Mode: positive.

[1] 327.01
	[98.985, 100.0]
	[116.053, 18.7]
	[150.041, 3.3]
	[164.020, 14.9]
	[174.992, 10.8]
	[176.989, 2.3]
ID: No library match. No confident formula. Retention time: 25.0 min.

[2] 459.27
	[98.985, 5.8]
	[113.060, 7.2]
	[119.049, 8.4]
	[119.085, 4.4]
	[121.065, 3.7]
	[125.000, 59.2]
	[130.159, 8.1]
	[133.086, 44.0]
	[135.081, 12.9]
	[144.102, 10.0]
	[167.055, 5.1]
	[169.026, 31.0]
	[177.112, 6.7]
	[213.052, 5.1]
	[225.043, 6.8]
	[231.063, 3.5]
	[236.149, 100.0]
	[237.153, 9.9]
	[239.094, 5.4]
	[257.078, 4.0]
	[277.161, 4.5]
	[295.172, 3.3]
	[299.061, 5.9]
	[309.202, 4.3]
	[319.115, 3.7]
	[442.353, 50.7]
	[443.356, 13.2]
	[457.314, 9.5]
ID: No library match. No confident formula. Fragments with one fitting formula: 130.159 C8H20N+, 113.060 C6H9O2+. Retention time: 25.0 min.

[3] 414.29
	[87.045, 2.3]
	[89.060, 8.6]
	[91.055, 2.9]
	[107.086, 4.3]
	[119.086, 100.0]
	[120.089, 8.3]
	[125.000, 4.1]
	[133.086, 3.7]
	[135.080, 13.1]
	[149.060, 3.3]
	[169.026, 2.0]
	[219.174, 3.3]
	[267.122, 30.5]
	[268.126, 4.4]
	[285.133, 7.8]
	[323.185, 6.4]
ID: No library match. No confident formula. Fragments with one fitting formula: 119.086 C9H11+, 89.060 C4H9O2+. Retention time: 25.0 min.

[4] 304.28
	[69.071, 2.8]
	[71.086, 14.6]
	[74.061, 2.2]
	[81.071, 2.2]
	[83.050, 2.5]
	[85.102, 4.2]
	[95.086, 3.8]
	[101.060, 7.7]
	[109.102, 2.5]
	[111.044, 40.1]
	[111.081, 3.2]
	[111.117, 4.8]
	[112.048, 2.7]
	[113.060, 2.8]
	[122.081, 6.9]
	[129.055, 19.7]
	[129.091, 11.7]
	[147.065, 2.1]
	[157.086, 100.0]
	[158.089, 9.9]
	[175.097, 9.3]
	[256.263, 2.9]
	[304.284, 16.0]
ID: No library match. No confident formula. Fragments with one fitting formula: 101.060 C5H9O2+, 71.086 C5H11+. Retention time: 25.0 min.

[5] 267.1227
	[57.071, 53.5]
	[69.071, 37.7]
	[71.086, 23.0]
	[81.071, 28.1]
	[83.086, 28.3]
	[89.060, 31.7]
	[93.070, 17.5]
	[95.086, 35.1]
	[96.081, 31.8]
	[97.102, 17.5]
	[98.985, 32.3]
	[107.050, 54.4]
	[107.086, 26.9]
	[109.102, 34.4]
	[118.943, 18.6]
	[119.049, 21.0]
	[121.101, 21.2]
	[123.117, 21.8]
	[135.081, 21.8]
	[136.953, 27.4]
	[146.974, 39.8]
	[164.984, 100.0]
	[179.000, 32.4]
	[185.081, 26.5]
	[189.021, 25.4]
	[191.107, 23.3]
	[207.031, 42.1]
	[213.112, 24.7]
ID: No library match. No confident formula. Fragments with one fitting formula: 123.117 C9H15+, 121.101 C9H13+, 109.102 C8H13+, 107.086 C8H11+, 107.050 C7H7O+, 97.102 C7H13+, 96.081 C6H10N+, 95.086 C7H11+, 93.070 C7H9+, 89.060 C4H9O2+, 83.086 C6H11+, 81.071 C6H9+, 71.086 C5H11+, 69.071 C5H9+, 57.071 C4H9+. Retention time: 24.9 min.

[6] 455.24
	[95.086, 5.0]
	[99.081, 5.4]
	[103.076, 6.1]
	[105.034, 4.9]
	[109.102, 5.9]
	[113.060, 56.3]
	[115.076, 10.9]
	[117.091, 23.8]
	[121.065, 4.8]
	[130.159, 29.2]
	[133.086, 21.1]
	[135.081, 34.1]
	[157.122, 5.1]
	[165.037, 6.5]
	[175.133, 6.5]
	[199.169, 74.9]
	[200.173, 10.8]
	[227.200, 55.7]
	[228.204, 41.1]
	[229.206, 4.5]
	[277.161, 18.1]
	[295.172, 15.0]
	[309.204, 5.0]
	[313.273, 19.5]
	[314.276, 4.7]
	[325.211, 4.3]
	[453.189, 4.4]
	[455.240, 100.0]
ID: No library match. No confident formula. Fragments with one fitting formula: 130.159 C8H20N+, 121.065 C8H9O+, 117.091 C6H13O2+, 115.076 C6H11O2+, 113.060 C6H9O2+, 109.102 C8H13+, 103.076 C5H11O2+, 99.081 C6H11O+, 95.086 C7H11+. Retention time: 25.1 min.

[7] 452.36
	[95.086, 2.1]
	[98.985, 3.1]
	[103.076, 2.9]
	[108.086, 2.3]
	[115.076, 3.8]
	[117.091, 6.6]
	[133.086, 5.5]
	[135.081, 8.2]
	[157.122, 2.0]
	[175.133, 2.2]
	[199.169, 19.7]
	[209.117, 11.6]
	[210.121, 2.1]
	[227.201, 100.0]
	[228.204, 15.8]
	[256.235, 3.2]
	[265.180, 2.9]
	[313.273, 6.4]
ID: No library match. No confident formula. Fragments with one fitting formula: 117.091 C6H13O2+. Retention time: 24.9 min.

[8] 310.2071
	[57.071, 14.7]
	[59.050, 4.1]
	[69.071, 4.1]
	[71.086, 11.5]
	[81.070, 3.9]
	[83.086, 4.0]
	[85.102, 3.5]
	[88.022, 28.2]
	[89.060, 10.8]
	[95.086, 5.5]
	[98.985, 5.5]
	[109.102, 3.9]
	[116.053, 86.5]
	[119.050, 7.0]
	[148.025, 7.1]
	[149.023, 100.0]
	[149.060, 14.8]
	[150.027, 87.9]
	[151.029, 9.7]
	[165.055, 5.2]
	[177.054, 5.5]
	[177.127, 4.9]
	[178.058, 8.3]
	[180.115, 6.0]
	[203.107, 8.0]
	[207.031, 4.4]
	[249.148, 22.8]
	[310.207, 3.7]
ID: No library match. No confident formula. Fragments with one fitting formula: 95.086 C7H11+, 89.060 C4H9O2+, 71.086 C5H11+. Retention time: 25.0 min.

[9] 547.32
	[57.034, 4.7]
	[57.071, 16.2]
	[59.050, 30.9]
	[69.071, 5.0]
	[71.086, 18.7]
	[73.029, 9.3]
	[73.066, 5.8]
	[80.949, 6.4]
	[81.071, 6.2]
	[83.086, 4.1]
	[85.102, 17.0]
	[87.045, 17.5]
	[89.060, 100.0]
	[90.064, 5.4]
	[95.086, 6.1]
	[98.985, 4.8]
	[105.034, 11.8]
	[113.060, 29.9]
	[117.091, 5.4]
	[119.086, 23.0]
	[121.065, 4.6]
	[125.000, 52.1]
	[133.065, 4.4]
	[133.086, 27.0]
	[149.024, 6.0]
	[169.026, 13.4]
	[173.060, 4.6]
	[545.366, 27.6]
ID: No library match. No confident formula. Fragments with one fitting formula: 119.086 C9H11+, 117.091 C6H13O2+, 113.060 C6H9O2+, 95.086 C7H11+, 89.060 C4H9O2+, 87.045 C4H7O2+, 85.102 C6H13+, 81.071 C6H9+, 73.066 C4H9O+, 73.029 C3H5O2+, 71.086 C5H11+, 59.050 C3H7O+. Retention time: 25.0 min.

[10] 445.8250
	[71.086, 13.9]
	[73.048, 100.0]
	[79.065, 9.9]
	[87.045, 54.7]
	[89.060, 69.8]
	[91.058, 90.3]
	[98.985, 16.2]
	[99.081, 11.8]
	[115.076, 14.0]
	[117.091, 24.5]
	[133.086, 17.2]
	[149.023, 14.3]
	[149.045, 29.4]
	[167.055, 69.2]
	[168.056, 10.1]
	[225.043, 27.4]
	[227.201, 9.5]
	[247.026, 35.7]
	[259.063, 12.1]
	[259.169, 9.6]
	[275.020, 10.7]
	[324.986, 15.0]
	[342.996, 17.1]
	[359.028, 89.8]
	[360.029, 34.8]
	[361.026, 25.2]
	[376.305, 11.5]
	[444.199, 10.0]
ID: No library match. No confident formula. Fragments with one fitting formula: 117.091 C6H13O2+, 115.076 C6H11O2+, 99.081 C6H11O+, 89.060 C4H9O2+, 87.045 C4H7O2+, 71.086 C5H11+. Retention time: 25.0 min.

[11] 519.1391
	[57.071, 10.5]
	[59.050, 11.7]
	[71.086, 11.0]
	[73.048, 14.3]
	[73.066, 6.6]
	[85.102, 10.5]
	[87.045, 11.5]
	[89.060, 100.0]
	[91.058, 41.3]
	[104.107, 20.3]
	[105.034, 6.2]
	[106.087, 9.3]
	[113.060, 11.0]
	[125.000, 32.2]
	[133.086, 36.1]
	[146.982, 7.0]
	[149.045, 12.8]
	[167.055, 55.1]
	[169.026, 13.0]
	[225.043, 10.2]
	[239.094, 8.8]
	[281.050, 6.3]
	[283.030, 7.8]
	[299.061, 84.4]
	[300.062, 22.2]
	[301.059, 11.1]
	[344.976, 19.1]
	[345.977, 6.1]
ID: Likely siloxane background ion. Estimated probability 0.95. Retention time: 24.9 min.

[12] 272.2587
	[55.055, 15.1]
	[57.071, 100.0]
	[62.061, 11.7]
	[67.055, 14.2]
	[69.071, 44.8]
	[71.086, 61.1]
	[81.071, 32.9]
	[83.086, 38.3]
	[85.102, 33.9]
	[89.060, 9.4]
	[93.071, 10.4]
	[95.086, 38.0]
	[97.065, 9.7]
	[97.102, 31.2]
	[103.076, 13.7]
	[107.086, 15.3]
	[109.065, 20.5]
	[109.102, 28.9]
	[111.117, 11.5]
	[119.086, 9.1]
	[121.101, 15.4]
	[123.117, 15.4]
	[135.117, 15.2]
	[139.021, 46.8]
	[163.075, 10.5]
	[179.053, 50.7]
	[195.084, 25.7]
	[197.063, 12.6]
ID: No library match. No confident formula. Fragments with one fitting formula: 111.117 C8H15+, 103.076 C5H11O2+, 97.102 C7H13+, 89.060 C4H9O2+, 85.102 C6H13+, 83.086 C6H11+, 71.086 C5H11+, 69.071 C5H9+, 67.055 C5H7+, 62.061 C2H8NO+. Retention time: 25.0 min.

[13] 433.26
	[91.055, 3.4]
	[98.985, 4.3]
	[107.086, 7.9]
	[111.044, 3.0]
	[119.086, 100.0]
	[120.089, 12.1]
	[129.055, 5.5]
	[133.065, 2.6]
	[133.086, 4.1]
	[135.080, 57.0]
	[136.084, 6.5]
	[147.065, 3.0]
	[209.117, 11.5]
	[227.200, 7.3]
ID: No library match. No confident formula. Fragments with one fitting formula: 119.086 C9H11+, 107.086 C8H11+. Retention time: 25.1 min.

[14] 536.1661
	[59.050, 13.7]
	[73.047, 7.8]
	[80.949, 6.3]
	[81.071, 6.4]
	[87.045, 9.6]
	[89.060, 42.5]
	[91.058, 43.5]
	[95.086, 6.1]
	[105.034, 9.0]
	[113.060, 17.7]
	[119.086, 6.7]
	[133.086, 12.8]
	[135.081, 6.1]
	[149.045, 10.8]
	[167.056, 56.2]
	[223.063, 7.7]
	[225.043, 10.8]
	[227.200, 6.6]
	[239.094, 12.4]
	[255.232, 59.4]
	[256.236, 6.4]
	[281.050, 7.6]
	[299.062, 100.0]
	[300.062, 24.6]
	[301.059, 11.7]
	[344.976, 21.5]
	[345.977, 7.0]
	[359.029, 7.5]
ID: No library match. No confident formula. Fragments with one fitting formula: 119.086 C9H11+, 113.060 C6H9O2+, 95.086 C7H11+, 89.060 C4H9O2+, 87.045 C4H7O2+, 81.071 C6H9+, 59.050 C3H7O+. Retention time: 25.0 min.

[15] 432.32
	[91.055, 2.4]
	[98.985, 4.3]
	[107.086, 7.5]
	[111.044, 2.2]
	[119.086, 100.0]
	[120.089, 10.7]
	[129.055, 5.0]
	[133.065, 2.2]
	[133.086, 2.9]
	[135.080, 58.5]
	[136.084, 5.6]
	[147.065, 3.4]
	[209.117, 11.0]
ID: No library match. No confident formula. Fragments with one fitting formula: 119.086 C9H11+, 107.086 C8H11+. Retention time: 25.1 min.

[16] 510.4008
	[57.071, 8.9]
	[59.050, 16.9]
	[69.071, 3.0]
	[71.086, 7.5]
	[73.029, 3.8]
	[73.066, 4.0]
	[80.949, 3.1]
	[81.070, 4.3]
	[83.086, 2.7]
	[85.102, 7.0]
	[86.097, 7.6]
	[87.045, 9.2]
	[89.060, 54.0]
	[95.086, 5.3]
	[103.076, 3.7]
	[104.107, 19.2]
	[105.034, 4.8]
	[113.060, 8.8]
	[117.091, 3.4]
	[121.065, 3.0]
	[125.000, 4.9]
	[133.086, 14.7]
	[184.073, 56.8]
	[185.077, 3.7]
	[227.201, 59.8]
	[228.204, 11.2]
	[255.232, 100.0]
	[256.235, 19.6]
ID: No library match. No confident formula. Fragments with one fitting formula: 113.060 C6H9O2+, 104.107 C5H14NO+, 95.086 C7H11+, 89.060 C4H9O2+, 87.045 C4H7O2+, 86.097 C5H12N+, 85.102 C6H13+, 71.086 C5H11+, 59.050 C3H7O+, 57.071 C4H9+. Retention time: 25.0 min.

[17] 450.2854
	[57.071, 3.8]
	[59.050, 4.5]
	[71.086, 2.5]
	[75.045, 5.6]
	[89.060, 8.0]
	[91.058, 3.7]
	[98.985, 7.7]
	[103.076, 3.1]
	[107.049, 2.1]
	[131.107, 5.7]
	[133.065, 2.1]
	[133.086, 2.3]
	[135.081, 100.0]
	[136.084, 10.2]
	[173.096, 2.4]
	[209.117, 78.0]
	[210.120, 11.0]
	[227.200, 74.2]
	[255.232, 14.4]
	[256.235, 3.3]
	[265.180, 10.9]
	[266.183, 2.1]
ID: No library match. No confident formula. Fragments with one fitting formula: 131.107 C7H15O2+, 89.060 C4H9O2+, 75.045 C3H7O2+. Retention time: 25.0 min.

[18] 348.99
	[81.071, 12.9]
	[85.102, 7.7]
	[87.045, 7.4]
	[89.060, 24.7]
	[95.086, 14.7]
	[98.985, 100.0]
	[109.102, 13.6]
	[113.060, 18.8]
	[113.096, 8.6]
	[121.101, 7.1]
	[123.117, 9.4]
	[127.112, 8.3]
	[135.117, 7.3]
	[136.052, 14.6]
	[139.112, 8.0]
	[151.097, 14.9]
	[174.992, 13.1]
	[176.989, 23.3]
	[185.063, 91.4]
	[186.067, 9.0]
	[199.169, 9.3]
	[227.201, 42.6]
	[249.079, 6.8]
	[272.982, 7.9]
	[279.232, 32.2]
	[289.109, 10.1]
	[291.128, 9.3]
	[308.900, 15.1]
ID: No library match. No confident formula. Fragments with one fitting formula: 139.112 C9H15O+, 135.117 C10H15+, 127.112 C8H15O+, 123.117 C9H15+, 121.101 C9H13+, 113.096 C7H13O+, 113.060 C6H9O2+, 109.102 C8H13+, 95.086 C7H11+, 89.060 C4H9O2+, 87.045 C4H7O2+, 85.102 C6H13+, 81.071 C6H9+. Retention time: 25.0 min.

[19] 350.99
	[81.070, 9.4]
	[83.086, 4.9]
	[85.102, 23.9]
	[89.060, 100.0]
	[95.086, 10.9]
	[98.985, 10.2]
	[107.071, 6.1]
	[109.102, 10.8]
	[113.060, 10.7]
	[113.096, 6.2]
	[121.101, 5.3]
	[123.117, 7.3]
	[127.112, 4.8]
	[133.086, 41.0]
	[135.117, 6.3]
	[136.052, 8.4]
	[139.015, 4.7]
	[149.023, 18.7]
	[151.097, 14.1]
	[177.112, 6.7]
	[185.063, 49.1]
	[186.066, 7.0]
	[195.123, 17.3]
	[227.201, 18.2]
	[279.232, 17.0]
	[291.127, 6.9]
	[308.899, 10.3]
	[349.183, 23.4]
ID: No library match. No confident formula. Fragments with one fitting formula: 135.117 C10H15+, 123.117 C9H15+, 121.101 C9H13+, 113.096 C7H13O+, 113.060 C6H9O2+, 109.102 C8H13+, 107.071 C4H11O3+, 95.086 C7H11+, 89.060 C4H9O2+, 85.102 C6H13+, 81.070 C6H9+. Retention time: 25.0 min.

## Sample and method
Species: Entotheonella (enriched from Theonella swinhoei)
Acquired on: Q Exactive
Project: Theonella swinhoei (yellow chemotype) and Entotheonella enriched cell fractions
